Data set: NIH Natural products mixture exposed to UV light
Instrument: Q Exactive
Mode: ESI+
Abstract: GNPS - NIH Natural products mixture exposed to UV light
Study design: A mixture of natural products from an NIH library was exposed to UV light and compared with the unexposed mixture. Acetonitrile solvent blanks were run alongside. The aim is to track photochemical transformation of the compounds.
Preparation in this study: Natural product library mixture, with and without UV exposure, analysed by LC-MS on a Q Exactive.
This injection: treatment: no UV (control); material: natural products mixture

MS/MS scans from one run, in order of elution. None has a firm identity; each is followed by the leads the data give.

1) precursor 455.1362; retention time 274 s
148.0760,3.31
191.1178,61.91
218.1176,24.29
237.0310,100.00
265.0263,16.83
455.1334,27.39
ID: Likely COc1cc2oc(=O)c(CC(=O)N3CC4CC(C3)c3cccc(=O)n3C4)c(C)c2cc1Cl (C24H23ClN2O5, [M+H]+). Likely class: Lupin alkaloids. Estimated probability 0.78.
Structure candidates for C24H23ClN2O5 [M+H]+, most likely first: COc1cc2oc(=O)c(CC(=O)N3CC4CC(C3)c3cccc(=O)n3C4)c(C)c2cc1Cl 78% | none of these 22%

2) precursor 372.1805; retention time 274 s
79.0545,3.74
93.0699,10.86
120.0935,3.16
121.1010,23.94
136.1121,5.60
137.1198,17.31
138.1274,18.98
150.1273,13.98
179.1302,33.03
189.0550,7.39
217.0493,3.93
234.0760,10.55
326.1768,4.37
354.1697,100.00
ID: Mass differences fit H2O to 354.1697. Likely Cc1cc(=O)oc2cc(OCC(=O)N3CCC4(O)CCCCC4C3)ccc12 (C21H25NO5, [M+H]+). Likely class: Coumarins and derivatives. Estimated probability 0.81.
Structure candidates for C21H25NO5 [M+H]+, most likely first: Cc1cc(=O)oc2cc(OCC(=O)N3CCC4(O)CCCCC4C3)ccc12 81% | none of these 19%

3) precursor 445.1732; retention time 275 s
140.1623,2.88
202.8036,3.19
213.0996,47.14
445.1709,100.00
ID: Ion C24H26N2NaO5+, likely [M+Na]+ of C24H26N2O5; structure open. Estimated probability 0.72.

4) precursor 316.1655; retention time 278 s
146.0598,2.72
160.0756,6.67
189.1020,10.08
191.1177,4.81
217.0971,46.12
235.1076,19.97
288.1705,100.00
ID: Mass differences fit CO to 288.1705. [M+H-H2O]+ of C17H23N3O4; best candidate, uncertain: CC(C)C(NC(=O)N1CC2CC(C1)c1cccc(=O)n1C2)C(=O)O. Likely class: Lupin alkaloids. Estimated probability 0.70.
Structure candidates for C17H23N3O4 [M+H-H2O]+, most likely first: CC(C)C(NC(=O)N1CC2CC(C1)c1cccc(=O)n1C2)C(=O)O 70% | none of these 30%

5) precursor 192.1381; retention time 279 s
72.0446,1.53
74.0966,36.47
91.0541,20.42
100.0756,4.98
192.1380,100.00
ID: Likely N,N-Diethyl-2-phenylacetamide, CCN(CC)C(=O)Cc1ccccc1 (C12H17NO, [M+H]+). Likely class: Benzene and substituted derivatives. Estimated probability 0.77.
Structure candidates for C12H17NO [M+H]+, most likely first: N,N-Diethyl-2-phenylacetamide, CCN(CC)C(=O)Cc1ccccc1 77% | none of these 23%

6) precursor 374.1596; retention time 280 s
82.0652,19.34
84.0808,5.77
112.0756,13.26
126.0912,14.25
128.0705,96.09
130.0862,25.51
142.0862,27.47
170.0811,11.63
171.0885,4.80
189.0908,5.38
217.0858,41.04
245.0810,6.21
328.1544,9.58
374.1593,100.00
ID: Likely Cc1c(C)c2ccc(OCC(=O)N3CCC(C(=O)O)CC3)c(C)c2oc1=O or a close isomer (C20H23NO6, [M+H]+). Likely class: Coumarins and derivatives. Estimated probability 0.72.

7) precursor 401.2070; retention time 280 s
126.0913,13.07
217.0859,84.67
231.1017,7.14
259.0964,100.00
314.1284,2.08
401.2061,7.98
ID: Likely COc1ccc2c(C)c(CCC(=O)NCCCN3CCCC3=O)c(=O)oc2c1C (C22H28N2O5, [M+H]+). Likely class: Coumarins and derivatives. Estimated probability 0.85.
Structure candidates for C22H28N2O5 [M+H]+, most likely first: COc1ccc2c(C)c(CCC(=O)NCCCN3CCCC3=O)c(=O)oc2c1C 85% | none of these 15%

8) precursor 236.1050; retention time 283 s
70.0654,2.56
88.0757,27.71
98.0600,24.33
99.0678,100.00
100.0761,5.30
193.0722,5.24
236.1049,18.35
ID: Small ions: 98.0600 C5H8NO+, 88.0757 C4H10NO+. Formula: undetermined. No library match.
